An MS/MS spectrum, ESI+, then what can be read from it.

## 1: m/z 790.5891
strong (>30%): 59.050 [C3H7O+]
medium (5-30%): 303.332 133.086 [C6H13O3+] 117.092 [C6H13O2+] 89.060 [C4H9O2+] 87.045 [C4H7O2+] 74.097 71.086 [C5H11+] 57.071 [C4H9+] 57.034 [C3H5O+]
Result: Tentatively CC(O)COC(C)COC(C)COC(C)COC(C)COC(C)COC(C)COC(C)COC(C)COC(C)COC(C)COC(C)COC(C)CO (C39H80O14, [M+NH4]+). Observed at 5.4 min.
Possible structures for C39H80O14 [M+NH4]+ (probability): CC(O)COC(C)COC(C)COC(C)COC(C)COC(C)COC(C)COC(C)COC(C)COC(C)COC(C)COC(C)COC(C)CO (0.57); other (0.43)

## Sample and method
Organism: Staphylococcus
Instrument: Q Exactive HF
Preparation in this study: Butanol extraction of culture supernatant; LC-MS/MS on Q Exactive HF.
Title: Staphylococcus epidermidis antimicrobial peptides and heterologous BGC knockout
Tags: Antimicrobial Peptides, Non-targeted Metabolomics
